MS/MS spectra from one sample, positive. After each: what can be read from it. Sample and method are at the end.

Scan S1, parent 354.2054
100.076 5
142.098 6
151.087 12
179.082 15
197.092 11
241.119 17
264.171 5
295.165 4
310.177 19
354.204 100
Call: Ion formula probably C17H28N3O5+. RT = 165 s.
Peak assignments: 100.076 C5H10NO+; 142.098 C6H12N3O+; 151.087 C8H11N2O+; 179.082 C9H11N2O2+; 197.092 C9H13N2O3+; 241.119 C11H17N2O4+; 264.171 C14H22N3O2+ loss of C3H6O3; 295.165 C15H23N2O4+ loss of C2H5NO; 310.177 C15H24N3O4+ loss of C2H4O; 354.204 C17H28N3O5+ (precursor)

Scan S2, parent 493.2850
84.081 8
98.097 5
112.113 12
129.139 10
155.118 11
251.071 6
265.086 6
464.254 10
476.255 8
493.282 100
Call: Tentative formulas, best first: C25H41N4O4S+, score 0.57; C21H41N4O9+, score 0.13. Assuming C25H41N4O4S+: main product ions: 265.086 C17H13O3+, 251.071 C16H11O3+, 155.118 C8H15N2O+, 129.139 C7H17N2+, 112.113 C7H14N+, 98.097 C6H12N+, 84.081 C5H10N+. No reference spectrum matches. RT = 165 s

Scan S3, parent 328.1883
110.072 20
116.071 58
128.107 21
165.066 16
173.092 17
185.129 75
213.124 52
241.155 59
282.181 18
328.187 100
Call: Ion formula probably C15H26N3O5+. RT = 168 s.
Peak assignments: 110.072 C5H8N3+; 116.071 C5H10NO2+; 128.107 C7H14NO+; 165.066 C8H9N2O2+; 173.092 C7H13N2O3+; 185.129 C9H17N2O2+; 213.124 C10H17N2O3+; 241.155 C12H21N2O3+ loss of C3H5NO2; 282.181 C14H24N3O3+ loss of CH2O2; 328.187 C15H26N3O5+ (precursor)

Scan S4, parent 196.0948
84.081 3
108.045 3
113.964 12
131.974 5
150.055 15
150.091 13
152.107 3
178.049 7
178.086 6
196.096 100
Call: Ion formula C8H15NNaO3+; adduct and structure open. This ion alone may not settle the call. RT = 170 s

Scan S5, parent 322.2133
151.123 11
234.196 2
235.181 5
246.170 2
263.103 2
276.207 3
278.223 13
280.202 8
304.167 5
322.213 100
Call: Ion formula probably C17H28N3O3+. A better scan would help confirm this. RT = 170 s.
Possible structures for C17H27N3O3 [M+H]+ (probability): CC(=O)NC(CCCCNCCCCc1cccnc1)C(=O)O (in silico): 0.12; other: 0.88
Peak assignments: 151.123 C9H15N2+; 234.196 C14H24N3+ loss of C3H4O3; 235.181 C14H23N2O+ loss of C3H5NO2; 276.207 C16H26N3O+ loss of CH2O2; 278.223 C16H28N3O+ loss of CO2; 280.202 C15H26N3O2+ loss of C2H2O; 322.213 C17H28N3O3+ (precursor)

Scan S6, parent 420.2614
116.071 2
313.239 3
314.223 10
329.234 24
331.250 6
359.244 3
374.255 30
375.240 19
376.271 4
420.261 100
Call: Mass differences fit CO2 to 376.271, CH3NO to 375.240, CH2O2 to 374.255. Low-mass fragments fit 116.071 C5H10NO2+. Tentative formulas, best first: C20H38NO8+, score 0.27. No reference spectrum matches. RT = 171 s

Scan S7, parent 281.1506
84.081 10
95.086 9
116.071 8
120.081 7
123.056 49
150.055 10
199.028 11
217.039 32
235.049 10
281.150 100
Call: Ion formula probably C14H21N2O4+. A better scan would help confirm this. RT = 174 s.
Peak assignments: 84.081 C5H10N+; 95.086 C7H11+; 116.071 C5H10NO2+; 120.081 C8H10N+; 123.056 C6H7N2O+; 150.055 C8H8NO2+; 281.150 C14H21N2O4+ (precursor)

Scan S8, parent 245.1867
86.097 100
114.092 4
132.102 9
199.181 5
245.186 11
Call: [M+H]+ of C12H24N2O3; probably H-Ile-Leu-OH, CCC(C)C(N)C(=O)NC(CC(C)C)C(=O)O or a near isomer. Likely class: Carboxylic acids and derivatives. RT = 177 s.
Possible structures for C12H24N2O3 [M+H]+ (probability): Leucylleucine, CC(C)CC(N)C(=O)NC(CC(C)C)C(=O)O: 0.30; H-Leu-Ile-OH, CCC(C)C(NC(=O)C(N)CC(C)C)C(=O)O: 0.08; H-Ile-Leu-OH, CCC(C)C(N)C(=O)NC(CC(C)C)C(=O)O: 0.06; Isoleucylisoleucine, CCC(C)C(N)C(=O)NC(C(=O)O)C(C)CC: 0.04; other: 0.52
Peak assignments: 86.097 C5H12N+; 114.092 C6H12NO+; 132.102 C6H14NO2+; 199.181 C11H23N2O+ loss of CH2O2; 245.186 C12H25N2O3+ (precursor)

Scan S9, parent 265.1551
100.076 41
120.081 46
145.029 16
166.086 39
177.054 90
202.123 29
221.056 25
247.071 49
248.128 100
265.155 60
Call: Tentatively 2-(5-aminopentanoylamino)-3-phenylpropanoic acid, NCCCCC(=O)NC(Cc1ccccc1)C(=O)O (C14H20N2O3, [M+H]+). RT = 177 s.
Possible structures for C14H20N2O3 [M+H]+ (probability): 2-(5-aminopentanoylamino)-3-phenylpropanoic acid, NCCCCC(=O)NC(Cc1ccccc1)C(=O)O: 0.54; other: 0.46
Peak assignments: 100.076 C5H10NO+; 120.081 C8H10N+; 145.029 C9H5O2+; 166.086 C9H12NO2+ loss of C5H9NO; 177.054 C10H9O3+ loss of C4H12N2; 202.123 C13H16NO+ loss of CH5NO2; 248.128 C14H18NO3+ loss of NH3; 265.155 C14H21N2O3+ (precursor)

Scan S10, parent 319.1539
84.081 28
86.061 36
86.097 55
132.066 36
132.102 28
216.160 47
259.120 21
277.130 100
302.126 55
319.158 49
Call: Low-mass fragments fit 132.102 C6H14NO2+, 132.066 C5H10NO3+, 86.097 C5H12N+, 86.061 C4H8NO+, 84.081 C5H10N+. Possible markers: 86.097 (leucine or isoleucine immonium), 84.081 (lysine or pipecolate immonium). No confident formula. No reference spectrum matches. RT = 181 s

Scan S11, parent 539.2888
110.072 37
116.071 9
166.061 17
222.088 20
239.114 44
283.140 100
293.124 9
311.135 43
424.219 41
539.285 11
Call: Low-mass fragments fit 116.071 C5H10NO2+. No confident formula. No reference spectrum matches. RT = 183 s

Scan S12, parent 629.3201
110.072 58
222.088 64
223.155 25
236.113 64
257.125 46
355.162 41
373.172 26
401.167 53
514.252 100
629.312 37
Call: No confident formula. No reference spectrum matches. RT = 184 s

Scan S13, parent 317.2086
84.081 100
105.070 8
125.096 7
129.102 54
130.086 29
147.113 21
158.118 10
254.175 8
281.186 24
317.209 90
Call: Likely formula C15H28N2O5 ([M+H]+, ion C15H29N2O5+). RT = 188 s.
Possible structures for C15H28N2O5 [M+H]+ (probability): 9-[[(1S)-5-amino-1-carboxypentyl]amino]-9-oxononanoic acid, NCCCCC(NC(=O)CCCCCCCC(=O)O)C(=O)O (in silico): 0.17; 9-[[(5S)-5-amino-5-carboxypentyl]amino]-9-oxononanoic acid, NC(CCCCNC(=O)CCCCCCCC(=O)O)C(=O)O: 0.05; other: 0.78
Peak assignments: 84.081 C5H10N+; 105.070 C8H9+; 125.096 C8H13O+; 129.102 C6H13N2O+; 130.086 C6H12NO2+; 147.113 C6H15N2O2+; 158.118 C8H16NO2+; 254.175 C14H24NO3+ loss of CH5NO2; 281.186 C15H25N2O3+ loss of 2 H2O; 317.209 C15H29N2O5+ (precursor)

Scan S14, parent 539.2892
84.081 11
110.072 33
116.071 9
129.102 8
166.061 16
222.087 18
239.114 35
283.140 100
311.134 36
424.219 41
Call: Low-mass fragments fit 129.102 C6H13N2O+, 116.071 C5H10NO2+, 84.081 C5H10N+. No confident formula. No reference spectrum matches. RT = 188 s

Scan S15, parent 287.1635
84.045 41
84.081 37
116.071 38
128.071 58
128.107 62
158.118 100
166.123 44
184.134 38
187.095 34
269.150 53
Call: Low-mass fragments fit 128.107 C7H14NO+, 84.081 C5H10N+, 84.045 C4H6NO+. Possible markers: 84.081 (lysine or pipecolate immonium), 84.045 (glutamate or glutamine fragment). No confident formula. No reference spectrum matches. RT = 188 s

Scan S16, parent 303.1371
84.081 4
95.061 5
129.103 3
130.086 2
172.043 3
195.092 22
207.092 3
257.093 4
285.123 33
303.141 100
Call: Low-mass fragments fit 129.103 C6H13N2O+, 95.061 C5H7N2+, 84.081 C5H10N+. No confident formula. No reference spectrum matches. RT = 190 s

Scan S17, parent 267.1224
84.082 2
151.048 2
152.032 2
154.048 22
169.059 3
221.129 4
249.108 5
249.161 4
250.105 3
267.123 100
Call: Ion formula probably C14H19O5+. This spectrum alone may not be enough to confirm it. RT = 191 s

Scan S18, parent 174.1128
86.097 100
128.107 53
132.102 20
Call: [M+H]+ of C8H15NO3; a weak lead is N-acetyl-l-leucine, CC(=O)NC(CC(C)C)C(=O)O or something close to it. Likely class: Carboxylic acids and derivatives. RT = 191 s.
Possible structures for C8H15NO3 [M+H]+ (probability): N-acetyl-l-leucine, CC(=O)NC(CC(C)C)C(=O)O: 0.63; N-Acetyl-allo-isoleucine, CCC(C)C(NC(C)=O)C(=O)O: 0.06; N-acetyl-d-norleucine, CCCCC(NC(C)=O)C(=O)O: 0.06; other: 0.25
Peak assignments: 86.097 C5H12N+ loss of C3H4O3; 128.107 C7H14NO+ loss of CH2O2; 132.102 C6H14NO2+ loss of C2H2O

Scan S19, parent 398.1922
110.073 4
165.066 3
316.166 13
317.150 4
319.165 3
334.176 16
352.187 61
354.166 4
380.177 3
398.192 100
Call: Ion formula probably C18H28N3O7+. RT = 195 s.
Peak assignments: 165.066 C8H9N2O2+; 316.166 C17H22N3O3+ loss of CH6O4; 317.150 C17H21N2O4+ loss of CH7NO3; 319.165 C17H23N2O4+ loss of CH5NO3; 334.176 C17H24N3O4+ loss of CH2O2 + H2O; 352.187 C17H26N3O5+ loss of CH2O2; 354.166 C16H24N3O6+ loss of C2H4O; 398.192 C18H28N3O7+ (precursor)

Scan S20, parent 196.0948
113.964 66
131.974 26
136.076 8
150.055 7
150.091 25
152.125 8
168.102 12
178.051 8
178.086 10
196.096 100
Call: Ion formula C8H15NNaO3+; adduct and structure open. This ion alone may not settle the call. RT = 195 s

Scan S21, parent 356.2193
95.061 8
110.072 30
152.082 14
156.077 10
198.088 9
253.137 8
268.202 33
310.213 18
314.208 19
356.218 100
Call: Ion formula probably C17H30N3O5+. RT = 196 s.
Possible structures for C17H29N3O5 [M+H]+ (probability): N(alpha)-acetyl-N(tele)-(1,4-dihydroxynonan-3-yl)-histidine, CCCCCC(O)C(CCO)n1cnc(CC(NC(C)=O)C(=O)O)c1: 0.41; other: 0.59
Peak assignments: 95.061 C5H7N2+; 110.072 C5H8N3+; 152.082 C7H10N3O+; 156.077 C6H10N3O2+; 198.088 C8H12N3O3+; 268.202 C14H26N3O2+ loss of C3H4O3; 310.213 C16H28N3O3+ loss of CH2O2; 314.208 C15H28N3O4+ loss of C2H2O; 356.218 C17H30N3O5+ (precursor)

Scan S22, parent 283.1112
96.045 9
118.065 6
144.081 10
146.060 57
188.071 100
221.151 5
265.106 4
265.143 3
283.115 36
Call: Tentative formulas, best first: C13H19N2O3S+, score 0.83. If right, neutral C13H18N2O3S, [M+H]+. Assuming C13H19N2O3S+: fragments: 188.071 C11H10NO2+, 146.060 C9H8NO+, 144.081 C10H10N+, 118.065 C8H8N+, 96.045 C5H6NO+. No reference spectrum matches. RT = 196 s

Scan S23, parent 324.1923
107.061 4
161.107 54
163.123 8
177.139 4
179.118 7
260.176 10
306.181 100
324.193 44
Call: Ion formula probably C16H26N3O4+. Likely class: Carboxylic acids and derivatives. A better scan would help confirm this. RT = 196 s.
Peak assignments: 161.107 C10H13N2+; 163.123 C10H15N2+; 179.118 C10H15N2O+; 260.176 C15H22N3O+ loss of CH2O2 + H2O; 306.181 C16H24N3O3+ loss of H2O; 324.193 C16H26N3O4+ (precursor)

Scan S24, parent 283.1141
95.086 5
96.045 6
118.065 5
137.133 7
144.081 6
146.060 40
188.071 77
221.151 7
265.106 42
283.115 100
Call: Ion formula probably C12H20NaO6+. RT = 198 s

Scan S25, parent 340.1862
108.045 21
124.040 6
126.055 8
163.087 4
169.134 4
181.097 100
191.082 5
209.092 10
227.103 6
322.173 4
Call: Likely formula C16H25N3O5 ([M+H]+, ion C16H26N3O5+). Likely class: Carboxylic acids and derivatives. RT = 199 s.
Peak assignments: 108.045 C6H6NO+; 124.040 C6H6NO2+; 126.055 C6H8NO2+; 163.087 C9H11N2O+; 169.134 C9H17N2O+; 181.097 C9H13N2O2+; 191.082 C10H11N2O2+; 209.092 C10H13N2O3+; 227.103 C10H15N2O4+

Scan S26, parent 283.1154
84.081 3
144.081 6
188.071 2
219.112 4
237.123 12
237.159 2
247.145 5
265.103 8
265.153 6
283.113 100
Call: Low-mass fragments fit 144.081 C10H10N+, 84.081 C5H10N+. Possible markers: 84.081 (lysine or pipecolate immonium). No confident formula. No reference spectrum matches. RT = 204 s

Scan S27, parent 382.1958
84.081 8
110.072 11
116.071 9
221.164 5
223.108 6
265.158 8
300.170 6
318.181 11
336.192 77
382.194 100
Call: Mass differences fit CH2O2 to 336.192, CH2O2 + H2O to 318.181. Low-mass fragments fit 116.071 C5H10NO2+, 84.081 C5H10N+. Tentative formulas, best first: C18H28N3O6+, score 0.29. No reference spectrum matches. RT = 204 s

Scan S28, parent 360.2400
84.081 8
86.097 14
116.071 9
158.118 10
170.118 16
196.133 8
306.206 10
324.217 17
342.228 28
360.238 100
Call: Ion formula probably C18H34NO6+. A better scan would help confirm this. RT = 205 s.
Peak assignments: 84.081 C5H10N+; 86.097 C5H12N+; 116.071 C5H10NO2+; 158.118 C8H16NO2+; 170.118 C9H16NO2+; 196.133 C11H18NO2+; 306.206 C18H28NO3+ loss of 3 H2O; 324.217 C18H30NO4+ loss of 2 H2O; 342.228 C18H32NO5+ loss of H2O; 360.238 C18H34NO6+ (precursor)

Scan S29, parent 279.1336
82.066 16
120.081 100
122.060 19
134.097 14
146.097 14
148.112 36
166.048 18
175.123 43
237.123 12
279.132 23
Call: Ion formula probably C14H19N2O4+. RT = 206 s.
Peak assignments: 82.066 C5H8N+; 120.081 C8H10N+; 122.060 C7H8NO+; 134.097 C9H12N+; 146.097 C10H12N+; 148.112 C10H14N+; 175.123 C11H15N2+; 237.123 C12H17N2O3+ loss of C2H2O; 279.132 C14H19N2O4+ (precursor)

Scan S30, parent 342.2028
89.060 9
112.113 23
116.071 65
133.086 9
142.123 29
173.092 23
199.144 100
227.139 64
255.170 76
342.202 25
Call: Likely formula C16H27N3O5 ([M+H]+, ion C16H28N3O5+). RT = 207 s.
Peak assignments: 89.060 C4H9O2+; 112.113 C7H14N+; 116.071 C5H10NO2+; 133.086 C6H13O3+; 142.123 C8H16NO+; 173.092 C7H13N2O3+; 199.144 C10H19N2O2+; 227.139 C11H19N2O3+; 255.170 C13H23N2O3+ loss of C3H5NO2; 342.202 C16H28N3O5+ (precursor)

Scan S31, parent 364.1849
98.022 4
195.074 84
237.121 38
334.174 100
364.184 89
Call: Ion formula probably C16H27N3NaO5+. RT = 208 s.
Peak assignments: 195.074 C7H12N2NaO3+; 237.121 C10H18N2NaO3+; 334.174 C15H25N3NaO4+ loss of CH2O; 364.184 C16H27N3NaO5+ (precursor)

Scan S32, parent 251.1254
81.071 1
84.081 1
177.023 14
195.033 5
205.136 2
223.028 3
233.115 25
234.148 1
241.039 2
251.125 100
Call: Likely formula C12H20O4 ([M+Na]+, ion C12H20NaO4+). RT = 208 s.
Peak assignments: 81.071 C6H9+; 233.115 C12H18NaO3+ loss of H2O; 251.125 C12H20NaO4+ (precursor)

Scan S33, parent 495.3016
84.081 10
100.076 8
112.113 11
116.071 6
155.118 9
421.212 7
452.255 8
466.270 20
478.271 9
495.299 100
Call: Low-mass fragments fit 155.118 C8H15N2O+, 116.071 C5H10NO2+, 112.113 C7H14N+, 100.076 C5H10NO+, 84.081 C5H10N+. Possible markers: 84.081 (lysine or pipecolate immonium). No confident formula. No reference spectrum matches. RT = 210 s

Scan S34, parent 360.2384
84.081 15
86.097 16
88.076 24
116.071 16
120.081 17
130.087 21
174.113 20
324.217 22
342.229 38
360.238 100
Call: Ion formula probably C18H34NO6+. RT = 214 s.
Peak assignments: 84.081 C5H10N+; 86.097 C5H12N+; 88.076 C4H10NO+; 116.071 C5H10NO2+; 120.081 C8H10N+; 130.087 C6H12NO2+; 174.113 C8H16NO3+; 324.217 C18H30NO4+ loss of 2 H2O; 342.229 C18H32NO5+ loss of H2O; 360.238 C18H34NO6+ (precursor)

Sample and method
Sample origin: Mus musculus
MS platform: Q Exactive
Preparation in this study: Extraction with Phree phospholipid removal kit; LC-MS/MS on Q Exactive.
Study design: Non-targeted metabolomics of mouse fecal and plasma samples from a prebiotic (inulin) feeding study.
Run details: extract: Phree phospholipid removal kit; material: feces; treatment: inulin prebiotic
Data set: Plasma and Fecal Samples
